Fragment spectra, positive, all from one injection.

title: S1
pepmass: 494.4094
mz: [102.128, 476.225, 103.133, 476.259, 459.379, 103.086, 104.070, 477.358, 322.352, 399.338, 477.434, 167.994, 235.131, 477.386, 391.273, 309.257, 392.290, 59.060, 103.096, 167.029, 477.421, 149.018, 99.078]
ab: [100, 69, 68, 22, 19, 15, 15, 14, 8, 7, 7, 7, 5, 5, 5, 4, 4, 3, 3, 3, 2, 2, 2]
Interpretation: Fragments with one fitting formula: 104.070 C4H10NO2+, 103.086 C4H11N2O+, 102.128 C6H16N+. Retention time: 4.1 min.

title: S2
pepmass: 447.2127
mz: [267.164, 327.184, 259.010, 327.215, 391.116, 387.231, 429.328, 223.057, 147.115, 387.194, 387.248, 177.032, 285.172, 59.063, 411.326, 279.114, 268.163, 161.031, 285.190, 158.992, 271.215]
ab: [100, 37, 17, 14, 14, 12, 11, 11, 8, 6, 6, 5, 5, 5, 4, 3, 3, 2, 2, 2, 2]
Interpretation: Unknown. Retention time: 1.5 min.

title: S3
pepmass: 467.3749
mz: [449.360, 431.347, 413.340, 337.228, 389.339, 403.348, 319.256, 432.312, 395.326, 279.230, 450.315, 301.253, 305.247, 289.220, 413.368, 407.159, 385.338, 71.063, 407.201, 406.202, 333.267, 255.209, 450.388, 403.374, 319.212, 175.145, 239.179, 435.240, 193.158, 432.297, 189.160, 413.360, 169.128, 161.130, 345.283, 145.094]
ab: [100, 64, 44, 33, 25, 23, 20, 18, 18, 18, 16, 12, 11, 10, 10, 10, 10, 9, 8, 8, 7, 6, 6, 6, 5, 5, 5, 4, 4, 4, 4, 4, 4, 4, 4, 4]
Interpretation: Ion formula probably C28H51O5+. A better scan would help confirm this. Retention time: 1.2 min.

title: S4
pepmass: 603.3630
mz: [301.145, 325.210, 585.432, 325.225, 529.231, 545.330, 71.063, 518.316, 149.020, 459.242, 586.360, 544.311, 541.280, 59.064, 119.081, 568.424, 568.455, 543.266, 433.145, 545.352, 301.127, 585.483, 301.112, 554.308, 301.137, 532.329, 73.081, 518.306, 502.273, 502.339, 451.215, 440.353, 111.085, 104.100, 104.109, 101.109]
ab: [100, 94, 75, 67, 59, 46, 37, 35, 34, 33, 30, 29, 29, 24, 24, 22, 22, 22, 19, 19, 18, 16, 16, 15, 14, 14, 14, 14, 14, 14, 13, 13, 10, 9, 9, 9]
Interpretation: Fragments with one fitting formula: 119.081 C4H11N2O2+. Retention time: 2.0 min.

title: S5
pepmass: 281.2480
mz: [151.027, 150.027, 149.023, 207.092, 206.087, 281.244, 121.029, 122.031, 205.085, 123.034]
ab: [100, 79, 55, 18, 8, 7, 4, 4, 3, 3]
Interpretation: Ion formula probably C18H33O2+. Another ion of the same compound would help confirm this. Some main peaks are unassigned, so the spectrum may be mixed. Retention time: 3.1 min.

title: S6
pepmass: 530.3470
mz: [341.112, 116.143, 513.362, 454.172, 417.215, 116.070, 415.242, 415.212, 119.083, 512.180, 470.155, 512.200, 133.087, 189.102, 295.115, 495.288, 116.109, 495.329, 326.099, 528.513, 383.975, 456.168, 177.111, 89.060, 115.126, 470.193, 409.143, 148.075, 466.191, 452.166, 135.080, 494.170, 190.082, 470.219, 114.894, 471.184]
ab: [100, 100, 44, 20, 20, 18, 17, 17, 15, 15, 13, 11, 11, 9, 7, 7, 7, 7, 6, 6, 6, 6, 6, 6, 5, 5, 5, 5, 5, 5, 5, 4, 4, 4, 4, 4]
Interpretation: Fragments with one fitting formula: 116.143 C7H18N+, 116.070 C5H10NO2+, 89.060 C4H9O2+. Retention time: 0.7 min.

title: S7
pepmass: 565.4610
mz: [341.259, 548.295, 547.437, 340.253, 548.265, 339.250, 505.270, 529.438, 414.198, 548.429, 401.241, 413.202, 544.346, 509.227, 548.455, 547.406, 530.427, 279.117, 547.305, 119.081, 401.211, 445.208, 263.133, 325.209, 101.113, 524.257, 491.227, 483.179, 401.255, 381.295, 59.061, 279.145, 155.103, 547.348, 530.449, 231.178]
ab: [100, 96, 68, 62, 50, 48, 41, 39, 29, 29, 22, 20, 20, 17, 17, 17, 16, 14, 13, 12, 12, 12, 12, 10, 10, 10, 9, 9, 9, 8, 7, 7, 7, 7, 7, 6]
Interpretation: Precursor loses 2 H2O to 529.438. Fragments with one fitting formula: 119.081 C4H11N2O2+, 59.061 C2H7N2+. Retention time: 2.0 min.

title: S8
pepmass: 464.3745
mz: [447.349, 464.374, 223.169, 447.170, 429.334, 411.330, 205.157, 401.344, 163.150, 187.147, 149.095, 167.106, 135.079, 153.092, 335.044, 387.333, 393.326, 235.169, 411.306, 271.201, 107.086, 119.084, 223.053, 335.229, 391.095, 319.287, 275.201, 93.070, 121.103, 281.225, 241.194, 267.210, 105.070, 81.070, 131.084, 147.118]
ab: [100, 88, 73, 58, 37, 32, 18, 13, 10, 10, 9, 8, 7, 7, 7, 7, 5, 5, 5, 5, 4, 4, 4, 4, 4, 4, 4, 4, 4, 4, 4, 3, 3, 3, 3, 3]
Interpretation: C28H50NO4+; most likely C28H46O4 as [M+NH4]+. No structure assigned. Retention time: 1.6 min.
Peak formulas, by exact mass: 107.086 C8H11+; 149.095 C10H13O+; 167.106 C10H15O2+; 187.147 C14H19+; 223.169 C14H23O2+; 235.169 C15H23O2+; 429.334 C28H45O3+; 447.349 C28H47O4+; 464.374 C28H50NO4+ (precursor)

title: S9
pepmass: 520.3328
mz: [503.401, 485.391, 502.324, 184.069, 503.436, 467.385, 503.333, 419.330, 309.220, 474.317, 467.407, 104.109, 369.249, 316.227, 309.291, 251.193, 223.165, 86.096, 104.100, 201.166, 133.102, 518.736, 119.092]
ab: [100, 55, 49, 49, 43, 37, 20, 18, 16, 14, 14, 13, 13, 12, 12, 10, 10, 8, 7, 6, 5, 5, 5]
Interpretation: Fragments with one fitting formula: 133.102 C10H13+, 86.096 C5H12N+. Retention time: 3.1 min.

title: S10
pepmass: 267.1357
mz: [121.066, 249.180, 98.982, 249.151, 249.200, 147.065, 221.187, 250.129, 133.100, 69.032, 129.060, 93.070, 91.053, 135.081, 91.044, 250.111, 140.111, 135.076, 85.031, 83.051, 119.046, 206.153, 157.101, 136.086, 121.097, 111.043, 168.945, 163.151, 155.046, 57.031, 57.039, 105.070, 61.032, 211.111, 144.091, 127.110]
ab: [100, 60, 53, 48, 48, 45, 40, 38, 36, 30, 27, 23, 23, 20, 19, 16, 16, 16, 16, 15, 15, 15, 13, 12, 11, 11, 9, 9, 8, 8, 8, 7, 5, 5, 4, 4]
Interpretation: Fragments with one fitting formula: 157.101 C12H13+, 136.086 C7H10N3+, 135.081 C9H11O+, 121.097 C4H13N2O2+, 105.070 C8H9+, 93.070 C7H9+, 91.053 C7H7+. Commonly read as 91.053 (benzyl or tropylium), though other structures fit. Retention time: 0.5 min.

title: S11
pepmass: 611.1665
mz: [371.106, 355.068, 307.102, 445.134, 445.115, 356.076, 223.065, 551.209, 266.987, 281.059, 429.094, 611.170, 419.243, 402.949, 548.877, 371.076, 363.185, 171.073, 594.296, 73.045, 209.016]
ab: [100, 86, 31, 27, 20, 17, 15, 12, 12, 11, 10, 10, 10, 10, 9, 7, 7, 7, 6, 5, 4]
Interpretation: Likely siloxane background ion. A better scan would help confirm this. Retention time: 3.9 min.

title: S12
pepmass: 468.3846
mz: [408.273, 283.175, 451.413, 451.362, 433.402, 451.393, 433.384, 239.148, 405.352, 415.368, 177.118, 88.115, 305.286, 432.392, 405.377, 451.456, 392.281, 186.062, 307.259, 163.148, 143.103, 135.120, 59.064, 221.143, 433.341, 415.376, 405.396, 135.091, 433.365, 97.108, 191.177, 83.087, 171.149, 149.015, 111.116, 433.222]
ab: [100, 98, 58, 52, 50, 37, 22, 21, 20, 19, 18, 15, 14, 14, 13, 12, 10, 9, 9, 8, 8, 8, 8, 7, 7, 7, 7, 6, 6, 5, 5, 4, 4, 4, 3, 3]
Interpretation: Fragments with one fitting formula: 163.148 C12H19+, 135.091 C8H11N2+. Retention time: 3.6 min.

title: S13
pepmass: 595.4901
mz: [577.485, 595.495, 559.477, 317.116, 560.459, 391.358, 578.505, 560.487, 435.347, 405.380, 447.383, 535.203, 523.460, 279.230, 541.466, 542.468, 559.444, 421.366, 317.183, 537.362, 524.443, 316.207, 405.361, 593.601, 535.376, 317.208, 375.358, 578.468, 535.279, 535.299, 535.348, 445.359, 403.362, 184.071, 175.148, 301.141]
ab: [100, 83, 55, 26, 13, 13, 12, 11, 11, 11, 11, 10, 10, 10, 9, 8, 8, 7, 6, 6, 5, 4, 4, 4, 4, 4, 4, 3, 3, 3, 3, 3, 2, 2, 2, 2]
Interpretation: Ion formula probably C36H67O6+. A better scan would help confirm this. Retention time: 2.2 min.

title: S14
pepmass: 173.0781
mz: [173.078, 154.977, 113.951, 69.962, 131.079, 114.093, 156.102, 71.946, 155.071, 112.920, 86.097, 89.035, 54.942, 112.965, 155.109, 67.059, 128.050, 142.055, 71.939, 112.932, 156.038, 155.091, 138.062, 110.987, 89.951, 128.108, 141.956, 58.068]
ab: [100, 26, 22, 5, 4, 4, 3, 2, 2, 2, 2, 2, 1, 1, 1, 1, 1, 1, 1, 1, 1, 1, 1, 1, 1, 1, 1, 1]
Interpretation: No annotation. Retention time: 0.1 min.

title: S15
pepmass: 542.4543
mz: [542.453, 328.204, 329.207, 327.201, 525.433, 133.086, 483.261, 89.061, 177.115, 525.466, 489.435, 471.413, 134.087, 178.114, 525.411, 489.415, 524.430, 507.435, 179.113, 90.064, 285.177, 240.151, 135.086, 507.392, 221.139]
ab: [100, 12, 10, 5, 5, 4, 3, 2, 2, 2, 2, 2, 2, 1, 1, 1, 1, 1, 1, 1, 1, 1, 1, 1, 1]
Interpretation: Ion formula probably C28H62NO8+. The selected precursor is its M+2 isotope peak. Retention time: 2.4 min.

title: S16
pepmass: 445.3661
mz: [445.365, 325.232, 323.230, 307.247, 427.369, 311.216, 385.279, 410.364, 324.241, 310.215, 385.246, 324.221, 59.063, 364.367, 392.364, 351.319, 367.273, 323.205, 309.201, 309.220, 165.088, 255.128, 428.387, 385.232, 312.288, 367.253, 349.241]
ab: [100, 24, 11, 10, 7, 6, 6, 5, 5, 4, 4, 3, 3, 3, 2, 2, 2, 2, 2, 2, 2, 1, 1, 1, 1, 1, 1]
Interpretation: Ion formula probably C27H50NaO3+. Another ion of the same compound would help confirm this. Retention time: 3.2 min.

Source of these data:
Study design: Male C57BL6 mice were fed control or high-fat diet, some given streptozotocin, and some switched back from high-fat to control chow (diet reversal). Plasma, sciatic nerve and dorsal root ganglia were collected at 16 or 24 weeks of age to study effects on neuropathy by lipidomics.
Run type: pooled QC
Dataset: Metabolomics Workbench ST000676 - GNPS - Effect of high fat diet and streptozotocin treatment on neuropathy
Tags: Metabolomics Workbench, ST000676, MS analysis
